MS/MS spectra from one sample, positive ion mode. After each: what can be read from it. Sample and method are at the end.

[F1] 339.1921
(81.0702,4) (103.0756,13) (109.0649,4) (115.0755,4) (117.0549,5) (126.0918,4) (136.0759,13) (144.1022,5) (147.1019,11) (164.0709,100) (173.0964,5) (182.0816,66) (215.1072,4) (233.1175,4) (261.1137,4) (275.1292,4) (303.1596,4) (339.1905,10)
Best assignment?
Candidate ion formulas, none certain: C17H27N2O5+ (score 0.55, explains 87%). Under C17H27N2O5+: main product ions: 275.1292 C16H19O4+, 233.1175 C14H17O3+, 215.1072 C14H15O2+, 182.0816 C9H12NO3+, 173.0964 C12H13O+, 164.0709 C9H10NO2+, 147.1019 C7H15O3+, 144.1022 C7H14NO2+, 136.0759 C8H10NO+, 126.0918 C7H12NO+, 117.0549 C5H9O3+, 115.0755 C6H11O2+, 103.0756 C5H11O2+. RT 323 s.

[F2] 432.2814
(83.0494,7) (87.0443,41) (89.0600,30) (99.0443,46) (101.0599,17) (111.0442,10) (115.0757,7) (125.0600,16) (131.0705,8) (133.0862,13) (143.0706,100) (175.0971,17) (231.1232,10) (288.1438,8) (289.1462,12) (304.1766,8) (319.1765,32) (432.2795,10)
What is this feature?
[M+NH4]+ of C18H38O10; a weak lead is Nonaethylene glycol, OCCOCCOCCOCCOCCOCCOCCOCCOCCO or something close to it. RT 324 s.
Annotated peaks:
  83.0494 = C5H7O+
  87.0443 = C4H7O2+
  89.0600 = C4H9O2+
  99.0443 = C5H7O2+
  101.0599 = C5H9O2+
  111.0442 = C6H7O2+
  115.0757 = C6H11O2+
  125.0600 = C7H9O2+
  131.0705 = C6H11O3+
  133.0862 = C6H13O3+
  143.0706 = C7H11O3+
  175.0971 = C8H15O4+
  231.1232 = C11H19O5+
  319.1765 = C15H27O7+
  432.2795 = C18H42NO10+ precursor
Chance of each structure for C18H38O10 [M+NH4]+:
  Nonaethylene glycol, OCCOCCOCCOCCOCCOCCOCCOCCOCCO, p=25%
  something else, p=75%

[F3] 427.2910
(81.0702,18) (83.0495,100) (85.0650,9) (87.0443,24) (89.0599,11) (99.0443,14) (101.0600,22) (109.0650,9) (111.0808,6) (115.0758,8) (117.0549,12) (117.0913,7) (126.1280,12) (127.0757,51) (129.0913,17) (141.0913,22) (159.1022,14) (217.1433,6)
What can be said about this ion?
[M+H]+ of C20H42O9; a weak lead is CC(O)COCC(COCC(C)O)(COCC(C)O)COCC(C)OCC(C)O or something close to it. RT 329 s.
Annotated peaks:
  81.0702 = C6H9+
  83.0495 = C5H7O+
  85.0650 = C5H9O+
  87.0443 = C4H7O2+
  89.0599 = C4H9O2+
  99.0443 = C5H7O2+
  101.0600 = C5H9O2+
  109.0650 = C7H9O+
  111.0808 = C7H11O+
  115.0758 = C6H11O2+
  117.0549 = C5H9O3+
  117.0913 = C6H13O2+
  127.0757 = C7H11O2+
  129.0913 = C7H13O2+
  141.0913 = C8H13O2+
  159.1022 = C8H15O3+
  217.1433 = C11H21O4+
Chance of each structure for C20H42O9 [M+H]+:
  CC(O)COCC(COCC(C)O)(COCC(C)O)COCC(C)OCC(C)O, p=44%
  CC(O)COCC(CO)(COCC(C)OCC(C)O)COCC(C)OCC(C)O, p=18%
  something else, p=38%

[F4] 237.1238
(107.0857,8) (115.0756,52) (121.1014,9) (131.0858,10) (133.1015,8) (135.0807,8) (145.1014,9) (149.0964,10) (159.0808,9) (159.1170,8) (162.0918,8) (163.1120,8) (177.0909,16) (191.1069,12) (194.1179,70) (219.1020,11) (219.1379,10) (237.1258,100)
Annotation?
Candidate ion formulas, none certain: C12H17N2O3+ (score 0.62, explains 91%). Top candidate: [M+H]+ of C12H16N2O3. Under C12H17N2O3+: assigned ions: 194.1179 C11H16NO2+, 177.0909 C11H13O2+, 163.1120 C11H15O+, 162.0918 C10H12NO+, 159.0808 C11H11O+, 149.0964 C10H13O+, 145.1014 C11H13+, 135.0807 C9H11O+, 133.1015 C10H13+, 131.0858 C10H11+, 121.1014 C9H13+, 115.0756 C6H11O2+, 107.0857 C8H11+. Mass differences fit HNCO to 194.1179, C2H5NO2 to 162.0918. RT 331 s.

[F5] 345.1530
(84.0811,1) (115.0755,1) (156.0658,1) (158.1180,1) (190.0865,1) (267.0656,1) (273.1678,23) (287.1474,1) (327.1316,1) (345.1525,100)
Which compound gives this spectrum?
Ion formula probably C14H26NaO8+. RT 333 s.
Annotated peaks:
  273.1678 = C12H26NaO5+ loss of C2O3
  345.1525 = C14H26NaO8+ precursor
Chance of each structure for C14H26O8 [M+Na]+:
  CCCCOCCOCCOCCOCCOC(=O)C(=O)O (in silico), p=14%
  something else, p=86%

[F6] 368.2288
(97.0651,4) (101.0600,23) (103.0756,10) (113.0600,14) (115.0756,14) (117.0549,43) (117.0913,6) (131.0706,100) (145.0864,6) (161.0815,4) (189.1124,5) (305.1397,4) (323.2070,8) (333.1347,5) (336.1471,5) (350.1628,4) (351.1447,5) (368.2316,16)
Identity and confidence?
C16H34NO8+; most likely C16H30O8 as [M+NH4]+. No structure assigned. RT 334 s.
Annotated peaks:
  97.0651 = C6H9O+
  101.0600 = C5H9O2+
  103.0756 = C5H11O2+
  113.0600 = C6H9O2+
  115.0756 = C6H11O2+
  117.0549 = C5H9O3+
  117.0913 = C6H13O2+
  131.0706 = C6H11O3+
  145.0864 = C7H13O3+
  189.1124 = C9H17O4+
  323.2070 = C15H31O7+ loss of CH3NO
  368.2316 = C16H34NO8+ precursor

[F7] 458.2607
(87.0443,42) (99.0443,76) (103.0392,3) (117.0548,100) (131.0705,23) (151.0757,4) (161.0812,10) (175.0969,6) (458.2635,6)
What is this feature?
[M+NH4]+ of C19H36O11; a weak lead is COC(=O)CCOCCOCCOCCOCCOCCOCCOCC(=O)OC or something close to it. RT 335 s.
Annotated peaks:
  87.0443 = C4H7O2+
  99.0443 = C5H7O2+
  117.0548 = C5H9O3+
  131.0705 = C6H11O3+
  151.0757 = C9H11O2+
  161.0812 = C7H13O4+
  175.0969 = C8H15O4+
  458.2635 = C19H40NO11+ precursor
Chance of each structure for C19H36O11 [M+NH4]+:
  COC(=O)CCOCCOCCOCCOCCOCCOCCOCCC(=O)O, p=22%
  COC(=O)CCOCCOCCOCCOCCOCCOCCOCC(=O)OC, p=14%
  something else, p=64%

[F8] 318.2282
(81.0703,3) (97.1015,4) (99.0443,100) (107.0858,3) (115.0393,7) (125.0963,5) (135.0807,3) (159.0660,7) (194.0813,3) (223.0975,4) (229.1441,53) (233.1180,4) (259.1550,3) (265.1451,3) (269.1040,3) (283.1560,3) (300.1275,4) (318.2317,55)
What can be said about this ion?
Candidate ion formulas, none certain: C16H32NO5+ (score 0.64, explains 63%). Top candidate: [M+H]+ of C16H31NO5. Under C16H32NO5+: assigned ions: 229.1441 C12H21O4+, 159.0660 C7H11O4+, 125.0963 C8H13O+, 115.0393 C5H7O3+, 99.0443 C5H7O2+, 97.1015 C7H13+. RT 336 s.

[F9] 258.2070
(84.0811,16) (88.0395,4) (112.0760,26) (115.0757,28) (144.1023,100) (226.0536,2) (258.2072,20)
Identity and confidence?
Ion formula probably C14H28NO3+. RT 340 s.
Annotated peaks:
  84.0811 = C5H10N+
  88.0395 = C3H6NO2+
  112.0760 = C6H10NO+
  115.0757 = C6H11O2+
  144.1023 = C7H14NO2+
  258.2072 = C14H28NO3+ precursor

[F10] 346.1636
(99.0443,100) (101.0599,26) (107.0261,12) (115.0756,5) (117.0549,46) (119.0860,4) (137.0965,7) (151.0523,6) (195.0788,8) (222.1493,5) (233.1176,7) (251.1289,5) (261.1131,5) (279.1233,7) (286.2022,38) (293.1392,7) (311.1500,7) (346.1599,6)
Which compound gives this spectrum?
Ion formula probably C17H25NNaO5+. Another ion of the same compound would help confirm this. RT 343 s.
Annotated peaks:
  99.0443 = C5H7O2+
  101.0599 = C5H9O2+
  115.0756 = C6H11O2+
  117.0549 = C5H9O3+
  119.0860 = C9H11+
  137.0965 = C9H13O+
  195.0788 = C12H12NaO+
  222.1493 = C13H20NO2+
  233.1176 = C14H17O3+
  251.1289 = C14H19O4+ loss of C3H6NNaO
  261.1131 = C15H17O4+ loss of C2H8NNaO
  279.1233 = C15H19O5+ loss of C2H6NNa
  293.1392 = C16H21O5+ loss of CH4NNa
  346.1599 = C17H25NNaO5+ precursor

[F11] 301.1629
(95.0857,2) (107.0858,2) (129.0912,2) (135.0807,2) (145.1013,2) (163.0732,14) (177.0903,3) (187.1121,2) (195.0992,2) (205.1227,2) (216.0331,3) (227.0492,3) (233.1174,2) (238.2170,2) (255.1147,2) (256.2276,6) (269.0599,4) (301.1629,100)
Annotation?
C11H21N6O4+; most likely C11H20N6O4 as [M+H]+. No structure assigned. This scan alone may not settle the call. RT 343 s.
Annotated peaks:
  95.0857 = C7H11+
  129.0912 = C7H13O2+
  163.0732 = C6H7N6+
  177.0903 = C9H11N3O+•
  195.0992 = C7H11N6O+
  301.1629 = C11H21N6O4+ precursor
Chance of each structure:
  COCNc1nc(N(CO)COC)nc(N(CO)COC)n1 as [M+H-H2O]+, p=15%
  COCNc1nc(NC(C)=O)nc(N(COC)COC)n1 as [M+H]+, p=6%
  COCN(CO)c1nc(NCO)nc(N(COC)COC)n1 as [M+H-H2O]+, p=5%
  COCNc1nc(N(C)COC)nc(N(C=O)COC)n1 as [M+H]+, p=3%
  something else, p=71%

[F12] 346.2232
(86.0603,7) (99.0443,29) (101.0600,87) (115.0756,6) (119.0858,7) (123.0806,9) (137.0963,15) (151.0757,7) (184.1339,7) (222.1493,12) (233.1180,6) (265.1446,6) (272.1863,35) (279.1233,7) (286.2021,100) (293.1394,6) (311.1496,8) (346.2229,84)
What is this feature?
The ion is C17H32NO6+. This scan alone may not settle the call. RT 345 s.
Annotated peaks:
  86.0603 = C4H8NO+
  99.0443 = C5H7O2+
  101.0600 = C5H9O2+
  115.0756 = C6H11O2+
  119.0858 = C9H11+
  123.0806 = C8H11O+
  137.0963 = C9H13O+
  151.0757 = C9H11O2+
  184.1339 = C10H18NO2+
  233.1180 = C14H17O3+
  265.1446 = C15H21O4+ loss of C2H11NO2
  272.1863 = C14H26NO4+ loss of C3H6O2
  286.2021 = C15H28NO4+ loss of C2H4O2
  346.2229 = C17H32NO6+ precursor

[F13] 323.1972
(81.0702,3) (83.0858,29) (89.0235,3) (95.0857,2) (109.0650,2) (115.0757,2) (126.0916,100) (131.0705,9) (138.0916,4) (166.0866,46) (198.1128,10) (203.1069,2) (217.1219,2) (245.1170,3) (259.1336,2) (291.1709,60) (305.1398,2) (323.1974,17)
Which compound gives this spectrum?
The ion is C17H27N2O4+. This scan alone may not settle the call. RT 348 s.
Annotated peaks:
  83.0858 = C6H11+
  126.0916 = C7H12NO+
  131.0705 = C6H11O3+
  138.0916 = C8H12NO+
  166.0866 = C9H12NO2+
  198.1128 = C10H16NO3+
  291.1709 = C16H23N2O3+ loss of CH4O
  323.1974 = C17H27N2O4+ precursor

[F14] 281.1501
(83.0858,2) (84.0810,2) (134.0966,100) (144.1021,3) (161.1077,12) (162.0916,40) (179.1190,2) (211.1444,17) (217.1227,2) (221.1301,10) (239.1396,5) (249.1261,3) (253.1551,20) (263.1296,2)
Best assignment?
Ion formula probably C14H21N2O4+. RT 349 s.
Annotated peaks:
  134.0966 = C9H12N+
  161.1077 = C10H13N2+
  162.0916 = C10H12NO+
  211.1444 = C11H19N2O2+ loss of C3H2O2
  239.1396 = C12H19N2O3+ loss of C2H2O
  253.1551 = C13H21N2O3+ loss of CO

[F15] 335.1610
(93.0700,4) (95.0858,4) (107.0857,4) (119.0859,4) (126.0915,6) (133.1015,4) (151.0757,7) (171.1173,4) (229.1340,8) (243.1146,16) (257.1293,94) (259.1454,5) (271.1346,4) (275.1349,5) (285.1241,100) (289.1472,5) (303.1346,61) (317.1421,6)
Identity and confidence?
C17H23N2O5+; most likely C17H22N2O5 as [M+H]+. No structure assigned. RT 354 s.
Annotated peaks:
  119.0859 = C9H11+
  126.0915 = C7H12NO+
  151.0757 = C9H11O2+
  229.1340 = C14H17N2O+
  257.1293 = C15H17N2O2+ loss of C2H6O3
  259.1454 = C15H19N2O2+ loss of C2H4O3
  285.1241 = C16H17N2O3+ loss of CH6O2
  303.1346 = C16H19N2O4+ loss of CH4O

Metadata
Source given for the study: environmental samples
Instrument: Q Exactive
Material: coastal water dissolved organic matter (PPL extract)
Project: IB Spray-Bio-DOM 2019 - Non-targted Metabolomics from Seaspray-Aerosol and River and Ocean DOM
